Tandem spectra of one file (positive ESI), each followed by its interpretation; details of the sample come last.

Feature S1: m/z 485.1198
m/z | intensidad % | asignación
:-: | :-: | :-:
157.0887 | 12 | C11H11N+•
160.0760 | 11 | C10H10NO+
169.0888 | 33 | C12H11N+•
170.0965 | 37 | 
171.1044 | 100 | 
172.0758 | 15 | C11H10NO+
172.1099 | 12 | 
174.0915 | 35 | C11H12NO+
186.0917 | 19 | C12H12NO+
203.0943 | 45 | C12H13NO2+•
221.0512 | 8 | 
235.0657 | 8 | 
236.0741 | 22 | C12H14NO2S+
251.0613 | 61 | 
406.1353 | 17 | C23H22N2O3S+•
421.1588 | 10 | C24H25N2O3S+ (loss of O2S)
470.0974 | 24 | C23H22N2O5S2+•
485.1206 | 94 | C24H25N2O5S2+ precursor
Call: Tentative composition C24H25N2O5S2+. Retention 15.4 min.

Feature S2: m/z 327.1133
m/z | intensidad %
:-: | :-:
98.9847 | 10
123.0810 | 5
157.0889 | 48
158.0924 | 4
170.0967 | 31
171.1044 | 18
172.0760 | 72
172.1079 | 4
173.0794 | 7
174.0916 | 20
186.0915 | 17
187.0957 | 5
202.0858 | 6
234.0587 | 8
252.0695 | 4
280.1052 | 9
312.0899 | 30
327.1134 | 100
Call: By mass alone: 174.0916 C11H12NO+, 172.0760 C11H10NO+, 123.0810 C8H11O+. Tentative formulas, best first: C21H15N2O2+ (score 0.63, explains 58%). Top candidate: [M+H]+ of C21H14N2O2. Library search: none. Retention 15.4 min.

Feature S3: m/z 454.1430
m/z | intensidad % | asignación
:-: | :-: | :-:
130.0653 | 14 | C9H8N+
146.0603 | 65 | C9H8NO+
157.0763 | 21 | C10H9N2+
158.0605 | 14 | C10H8NO+
158.0842 | 10 | 
170.0966 | 100 | 
171.1042 | 35 | 
174.0916 | 56 | C11H12NO+
175.0862 | 29 | 
186.0913 | 17 | C12H12NO+
202.0714 | 17 | C8H12NO5+
202.0871 | 8 | C12H12NO2+
203.0813 | 31 | 
220.0848 | 8 | 
234.0583 | 20 | 
236.0742 | 12 | C12H14NO2S+
373.1012 | 30 | C22H17N2O2S+ (loss of CH7NO3)
390.1134 | 12 | C18H20N3O5S+ (loss of C5H4)
Call: Likely formula C23H23N3O5S ([M+H]+, ion C23H24N3O5S+). Retention 15.6 min.
Ranked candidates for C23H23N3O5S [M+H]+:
CN(C)c1cccc2c(S(=O)(=O)NC(Cc3c[nH]c4ccc(O)cc34)C(=O)O)cccc12 (in silico) (11%)
other (89%)

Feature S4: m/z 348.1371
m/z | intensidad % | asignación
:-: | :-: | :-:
70.0660 | 5 | C4H8N+
146.0967 | 5 | C10H12N+
157.0889 | 6 | 
170.0966 | 100 | 
171.1045 | 78 | 
172.0759 | 9 | C11H10NO+ (loss of C6H12N2O2S)
172.1080 | 7 | 
174.0917 | 47 | C11H12NO+ (loss of C6H10N2O2S)
175.0951 | 7 | 
186.0916 | 17 | C12H12NO+ (loss of C5H10N2O2S)
202.0865 | 12 | C12H12NO2+ (loss of C5H10N2OS)
234.0587 | 55 | C12H12NO2S+ (loss of C5H10N2O)
235.0627 | 6 | 
239.1548 | 4 | C16H19N2+ (loss of CH3NO3S)
289.1012 | 15 | C15H17N2O2S+ (loss of C2H5NO)
303.1164 | 50 | 
304.1195 | 9 | 
348.1378 | 6 | C17H22N3O3S+ precursor
Call: [M+H]+ of C17H21N3O3S; a weak lead is CN(C)c1cccc2c(S(=O)(=O)N3CCCC3C(N)=O)cccc12 or something close to it. Retention 14.2 min.
Ranked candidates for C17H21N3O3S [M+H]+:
CN(C)c1cccc2c(S(=O)(=O)N3CCCC3C(N)=O)cccc12 (27%)
other (73%)

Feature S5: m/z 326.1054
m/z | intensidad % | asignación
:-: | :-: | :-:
146.0966 | 4 | 
157.0888 | 50 | C11H11N+•
170.0966 | 51 | 
171.1044 | 79 | 
172.0759 | 63 | C11H10NO+ (loss of C4H10O4S)
172.1073 | 6 | 
174.0916 | 27 | C11H12NO+ (loss of C4H8O4S)
186.0916 | 100 | C12H12NO+ (loss of C3H8O4S)
187.0951 | 8 | 
202.0863 | 5 | C12H12NO2+ (loss of C3H8O3S)
234.0586 | 14 | C12H12NO2S+ (loss of C3H8O3)
252.0684 | 8 | 
280.1048 | 11 | 
312.0900 | 41 | 
326.1089 | 20 | C15H20NO5S+ precursor
Call: Likely formula C15H19NO5S ([M+H]+, ion C15H20NO5S+). Retention 14.4 min.
Ranked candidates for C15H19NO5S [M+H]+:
CN(C)c1cccc2c(S(=O)(=O)OCC(O)CO)cccc12 (in silico) (13%)
other (87%)

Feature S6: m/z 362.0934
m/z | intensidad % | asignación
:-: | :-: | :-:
157.0888 | 11 | C11H11N+•
170.0966 | 22 | 
171.1044 | 41 | 
172.0759 | 8 | C11H10NO+ (loss of C4H6N4O3S)
174.0916 | 8 | C11H12NO+ (loss of C4H4N4O3S)
186.0916 | 19 | C12H12NO+ (loss of C3H4N4O3S)
187.0988 | 4 | 
211.0995 | 6 | C12H11N4+ (loss of C3H5NO4S)
234.0586 | 3 | 
253.1338 | 5 | 
284.1157 | 39 | C14H14N5O2+ (loss of CH2O2S)
298.1314 | 46 | C15H16N5O2+ (loss of O2S)
299.1377 | 17 | 
348.0779 | 100 | C14H14N5O4S+ (loss of CH2)
362.0934 | 25 | C15H16N5O4S+ precursor
Call: Tentative composition C15H16N5O4S+. Retention 15.9 min.
Ranked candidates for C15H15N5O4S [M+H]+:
CN(C)c1cccc2c(S(=O)(=O)Nc3n[nH]c(C(=O)O)n3)cccc12 (in silico) (10%)
other (90%)

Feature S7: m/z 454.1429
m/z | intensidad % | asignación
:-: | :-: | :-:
130.0653 | 19 | C9H8N+
132.0446 | 8 | C8H6NO+
146.0603 | 89 | C9H8NO+
146.0968 | 6 | C10H12N+
157.0764 | 30 | C10H9N2+
158.0604 | 25 | C10H8NO+
170.0967 | 100 | 
171.1043 | 30 | 
174.0916 | 43 | C11H12NO+
175.0865 | 44 | C10H11N2O+
186.0915 | 11 | C12H12NO+
202.0881 | 9 | C12H12NO2+
203.0816 | 43 | C11H11N2O2+
218.0639 | 7 | C12H12NOS+
234.0586 | 17 | C12H12NO2S+
236.0744 | 18 | C12H14NO2S+
252.0690 | 8 | C12H14NO3S+
261.0693 | 12 | 
Call: Likely formula C23H23N3O5S ([M+H]+, ion C23H24N3O5S+). Retention 15.2 min.
Ranked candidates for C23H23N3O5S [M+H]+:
CN(C)c1cccc2c(S(=O)(=O)NC(Cc3c[nH]c4ccc(O)cc34)C(=O)O)cccc12 (in silico) (11%)
other (89%)

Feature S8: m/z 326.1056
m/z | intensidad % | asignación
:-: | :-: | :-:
157.0889 | 47 | C11H11N+•
170.0966 | 43 | 
171.1044 | 91 | 
172.0759 | 51 | C11H10NO+ (loss of C4H10O4S)
172.1077 | 9 | 
174.0917 | 18 | C11H12NO+ (loss of C4H8O4S)
186.0916 | 100 | C12H12NO+ (loss of C3H8O4S)
187.0951 | 10 | 
202.0865 | 4 | 
234.0586 | 11 | C12H12NO2S+ (loss of C3H8O3)
252.0686 | 7 | 
280.1041 | 7 | 
312.0900 | 31 | 
326.1089 | 14 | C15H20NO5S+ precursor
Call: Likely formula C15H19NO5S ([M+H]+, ion C15H20NO5S+). Retention 13.9 min.
Ranked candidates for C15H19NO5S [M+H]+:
CN(C)c1cccc2c(S(=O)(=O)OCC(O)CO)cccc12 (in silico) (13%)
other (87%)

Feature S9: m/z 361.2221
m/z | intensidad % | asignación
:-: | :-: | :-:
57.0343 | 8 | C3H5O+
59.0500 | 100 | C3H7O+
95.0861 | 7 | C7H11+
97.0653 | 4 | 
99.0809 | 4 | 
113.0601 | 6 | C6H9O2+
117.0915 | 12 | C6H13O2+
123.0807 | 13 | C8H11O+
141.0912 | 46 | C8H13O2+
151.0756 | 26 | C9H11O2+
169.0861 | 84 | C9H13O3+ (loss of C9H20O4)
170.0895 | 5 | 
181.1227 | 4 | 
227.1281 | 100 | C12H19O4+ (loss of C6H14O3)
228.1313 | 9 | 
343.1466 | 4 | 
Call: Tentative composition C18H33O7+. Retention 15.3 min.

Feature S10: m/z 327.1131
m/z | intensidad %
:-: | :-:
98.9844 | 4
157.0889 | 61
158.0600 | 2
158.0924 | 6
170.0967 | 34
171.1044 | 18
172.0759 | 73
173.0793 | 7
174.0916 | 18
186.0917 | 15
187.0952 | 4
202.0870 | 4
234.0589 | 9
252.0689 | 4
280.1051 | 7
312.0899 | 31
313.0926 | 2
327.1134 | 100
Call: By mass alone: 174.0916 C11H12NO+, 172.0759 C11H10NO+. Tentative formulas, best first: C21H15N2O2+ (score 0.75, explains 66%). Top candidate: [M+H]+ of C21H14N2O2. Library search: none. Retention 14.6 min.

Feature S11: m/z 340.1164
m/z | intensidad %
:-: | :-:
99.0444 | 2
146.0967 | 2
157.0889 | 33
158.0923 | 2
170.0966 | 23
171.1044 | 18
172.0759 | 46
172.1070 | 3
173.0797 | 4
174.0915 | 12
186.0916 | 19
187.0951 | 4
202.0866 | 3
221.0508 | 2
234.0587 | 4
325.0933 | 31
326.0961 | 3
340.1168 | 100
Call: By mass alone: 172.0759 C11H10NO+. Formula: undetermined. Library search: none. Retention 15.8 min.

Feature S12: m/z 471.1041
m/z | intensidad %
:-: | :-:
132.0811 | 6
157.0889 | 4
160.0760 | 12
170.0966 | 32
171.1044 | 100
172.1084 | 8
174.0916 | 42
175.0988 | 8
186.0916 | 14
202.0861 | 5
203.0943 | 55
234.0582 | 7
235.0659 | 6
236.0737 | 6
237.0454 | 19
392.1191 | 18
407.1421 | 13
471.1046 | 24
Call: By mass alone: 174.0916 C11H12NO+, 160.0760 C10H10NO+, 132.0811 C9H10N+. Formula: undetermined. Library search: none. Retention 15.4 min.

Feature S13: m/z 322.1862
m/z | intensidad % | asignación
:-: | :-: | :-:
55.0552 | 21 | C4H7+
57.0343 | 41 | C3H5O+
73.0658 | 16 | C4H9O+
85.0654 | 16 | C5H9O+
95.0860 | 25 | C7H11+
97.0655 | 18 | C6H9O+
99.0444 | 32 | C5H7O2+
111.0811 | 32 | C7H11O+
157.0889 | 79 | C11H11N+•
170.0967 | 70 | 
171.1044 | 94 | 
172.0759 | 100 | C11H10NO+ (loss of C3H18O6)
172.1073 | 30 | 
174.0917 | 47 | C11H12NO+ (loss of C3H16O6)
186.0916 | 68 | 
203.0945 | 18 | C12H13NO2+•
234.0587 | 18 | 
308.0833 | 43 | 
Call: Tentative composition C14H28NO7+. Retention 15.9 min.

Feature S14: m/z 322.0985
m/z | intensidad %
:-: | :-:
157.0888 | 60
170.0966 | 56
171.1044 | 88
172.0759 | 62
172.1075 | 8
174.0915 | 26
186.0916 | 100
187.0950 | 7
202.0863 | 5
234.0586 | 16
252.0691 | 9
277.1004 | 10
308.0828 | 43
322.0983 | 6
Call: Tentative formulas, best first: C18H13FN3O2+ (score 0.17, explains 61%). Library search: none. Retention 13.7 min.

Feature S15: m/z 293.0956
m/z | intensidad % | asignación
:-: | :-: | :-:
88.0223 | 9 | C3H6NS+
170.0968 | 6 | 
171.1045 | 6 | 
173.0837 | 17 | C11H11NO+•
187.0997 | 4 | 
218.0505 | 7 | 
236.0614 | 28 | 
237.0457 | 7 | 
250.0775 | 6 | 
251.0851 | 100 | C12H15N2O2S+ (loss of C2H2O)
252.0687 | 10 | 
252.0891 | 6 | 
278.0722 | 49 | C13H14N2O3S+•
279.0747 | 5 | 
293.0956 | 90 | C14H17N2O3S+ precursor
Call: [M+H]+ of C14H16N2O3S; best candidate, uncertain: N-[5-(dimethylamino)naphthalen-1-yl]sulfonylacetamide, CC(=O)NS(=O)(=O)c1cccc2c(N(C)C)cccc12. Retention 14.5 min.
Ranked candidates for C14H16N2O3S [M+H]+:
N-[5-(dimethylamino)naphthalen-1-yl]sulfonylacetamide, CC(=O)NS(=O)(=O)c1cccc2c(N(C)C)cccc12 (60%)
other (40%)

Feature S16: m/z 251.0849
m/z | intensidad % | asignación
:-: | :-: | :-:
170.0967 | 4 | 
171.0907 | 4 | 
171.1035 | 6 | 
185.1077 | 3 | 
236.0617 | 82 | C11H12N2O2S+•
237.0632 | 11 | 
251.0851 | 100 | C12H15N2O2S+ precursor
Call: Likely Dansylamide, CN(C)c1cccc2c(S(N)(=O)=O)cccc12 (C12H14N2O2S, [M+H]+). Retention 13.9 min.
Ranked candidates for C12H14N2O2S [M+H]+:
Dansylamide, CN(C)c1cccc2c(S(N)(=O)=O)cccc12 (78%)
other (22%)

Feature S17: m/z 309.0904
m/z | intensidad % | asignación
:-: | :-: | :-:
157.0889 | 44 | C11H11N+•
158.0924 | 2 | 
170.0967 | 22 | 
171.1045 | 24 | 
172.0760 | 46 | C11H10NO+ (loss of C3H7NO3S)
172.1069 | 5 | 
173.0792 | 3 | 
174.0913 | 10 | C11H12NO+ (loss of C3H5NO3S)
186.0917 | 18 | C12H12NO+ (loss of C2H5NO3S)
187.0948 | 5 | 
202.0867 | 2 | 
234.0590 | 5 | C12H12NO2S+ (loss of C2H5NO2)
263.0850 | 3 | 
294.0675 | 69 | C13H14N2O4S+•
294.1027 | 5 | 
295.0711 | 7 | 
309.0915 | 100 | C14H17N2O4S+ precursor
Call: [M+H]+ of C14H16N2O4S; best candidate, uncertain: CN(C)c1cccc2c(S(=O)(=O)NCC(=O)O)cccc12. Likely class: Naphthalenes. Retention 13.5 min.
Ranked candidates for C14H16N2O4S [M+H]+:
CN(C)c1cccc2c(S(=O)(=O)NCC(=O)O)cccc12 (59%)
other (41%)

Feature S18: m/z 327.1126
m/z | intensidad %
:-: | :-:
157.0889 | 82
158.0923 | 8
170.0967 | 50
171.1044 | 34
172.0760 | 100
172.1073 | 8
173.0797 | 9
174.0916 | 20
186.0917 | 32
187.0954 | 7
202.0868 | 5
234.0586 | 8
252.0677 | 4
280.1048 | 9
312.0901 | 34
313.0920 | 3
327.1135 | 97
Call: Tentative formulas, best first: C13H19N4O4S+ (score 0.65, explains 80%); C21H15N2O2+ (score 0.19, explains 71%). Top candidate: [M+H]+ of C13H18N4O4S. If C13H19N4O4S+: fragments: 234.0586 C12H12NO2S+, 202.0868 C12H12NO2+, 186.0917 C12H12NO+, 174.0916 C11H12NO+, 172.0760 C11H10NO+. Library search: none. Retention 13.8 min.

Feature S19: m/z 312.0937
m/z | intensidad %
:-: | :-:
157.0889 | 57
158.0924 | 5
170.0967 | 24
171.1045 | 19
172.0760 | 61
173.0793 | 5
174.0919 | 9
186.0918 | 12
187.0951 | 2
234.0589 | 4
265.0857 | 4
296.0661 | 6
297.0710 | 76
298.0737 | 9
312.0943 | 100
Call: Tentative formulas, best first: C14H19ClN3OS+ (score 0.38, explains 71%). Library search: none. Retention 12.9 min.

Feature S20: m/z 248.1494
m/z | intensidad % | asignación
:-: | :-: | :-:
55.0550 | 16 | C4H7+ (loss of C7H15NO5)
57.0343 | 59 | C3H5O+ (loss of C8H17NO4)
59.0499 | 100 | C3H7O+ (loss of C8H15NO4)
61.0291 | 20 | C2H5O2+ (loss of C9H17NO3)
71.0499 | 62 | C4H7O+ (loss of C7H15NO4)
85.0655 | 24 | C5H9O+ (loss of C6H13NO4)
97.0656 | 45 | C6H9O+ (loss of C5H13NO4)
99.0447 | 33 | C5H7O2+ (loss of C6H15NO3)
101.0603 | 72 | C5H9O2+ (loss of C6H13NO3)
111.0559 | 25 | 
113.0603 | 24 | C6H9O2+ (loss of C5H13NO3)
121.1018 | 17 | C9H13+ (loss of C2H9NO5)
123.0810 | 49 | C8H11O+ (loss of C3H11NO4)
131.0704 | 15 | C6H11O3+ (loss of C5H11NO2)
141.0909 | 11 | C8H13O2+ (loss of C3H9NO3)
161.0964 | 12 | 
171.1045 | 31 | 
203.0931 | 17 | C9H15O5+ (loss of C2H7N)
Call: Likely formula C11H18O5 ([M+NH4]+, ion C11H22NO5+). Retention 15.6 min.

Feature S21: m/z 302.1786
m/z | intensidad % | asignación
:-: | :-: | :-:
57.0707 | 100 | C4H9+
100.0763 | 15 | C5H10NO+
156.1386 | 66 | C9H18NO+ (loss of C6H10O2S)
157.1421 | 4 | 
302.1787 | 19 | C15H28NO3S+ precursor
Call: Tentative composition C15H28NO3S+. Retention 14.4 min.

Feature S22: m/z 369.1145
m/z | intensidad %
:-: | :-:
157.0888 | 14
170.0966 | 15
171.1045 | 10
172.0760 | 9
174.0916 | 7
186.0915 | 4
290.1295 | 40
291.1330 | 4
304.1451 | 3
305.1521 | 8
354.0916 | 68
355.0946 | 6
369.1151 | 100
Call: Formula: undetermined. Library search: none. Retention 15.9 min.

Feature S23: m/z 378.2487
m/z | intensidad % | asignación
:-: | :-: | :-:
57.0343 | 7 | C3H5O+
59.0500 | 71 | C3H7O+
117.0914 | 16 | C6H13O2+
123.0808 | 4 | 
141.0912 | 18 | C8H13O2+
151.0755 | 8 | C9H11O2+
169.0862 | 59 | C9H13O3+
171.1037 | 4 | 
227.1281 | 100 | 
228.1311 | 9 | 
Call: Likely formula C18H32O7 ([M+NH4]+, ion C18H36NO7+). Retention 15.3 min.

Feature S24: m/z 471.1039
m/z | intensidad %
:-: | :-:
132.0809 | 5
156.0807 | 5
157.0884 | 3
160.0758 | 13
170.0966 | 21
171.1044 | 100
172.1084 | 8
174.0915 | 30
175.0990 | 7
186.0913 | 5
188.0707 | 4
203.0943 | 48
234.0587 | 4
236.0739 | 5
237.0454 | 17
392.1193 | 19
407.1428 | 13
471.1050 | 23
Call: By mass alone: 132.0809 C9H10N+. Formula: undetermined. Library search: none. Retention 14.8 min.

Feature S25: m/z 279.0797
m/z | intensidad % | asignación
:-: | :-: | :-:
149.0233 | 3 | 
170.0969 | 5 | 
171.1045 | 6 | 
236.0616 | 88 | C11H12N2O2S+•
237.0650 | 8 | 
250.0770 | 4 | 
251.0851 | 100 | C12H15N2O2S+ (loss of CO)
252.0892 | 7 | 
264.0559 | 6 | 
279.0797 | 26 | C13H15N2O3S+ precursor
Call: Likely N-[5-(dimethylamino)naphthalen-1-yl]sulfonylformamide, CN(C)c1cccc2c(S(=O)(=O)NC=O)cccc12 (C13H14N2O3S, [M+H]+). Likely class: Naphthalenes. Retention 14.7 min.
Ranked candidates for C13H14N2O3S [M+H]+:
N-[5-(dimethylamino)naphthalen-1-yl]sulfonylformamide, CN(C)c1cccc2c(S(=O)(=O)NC=O)cccc12 (72%)
other (28%)

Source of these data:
Source given for the study: environmental samples
Study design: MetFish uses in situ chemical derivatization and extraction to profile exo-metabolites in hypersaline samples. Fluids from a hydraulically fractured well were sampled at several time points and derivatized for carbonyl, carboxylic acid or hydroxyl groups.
Method: amino acid targeted analysis
Material: fracking fluid
Project: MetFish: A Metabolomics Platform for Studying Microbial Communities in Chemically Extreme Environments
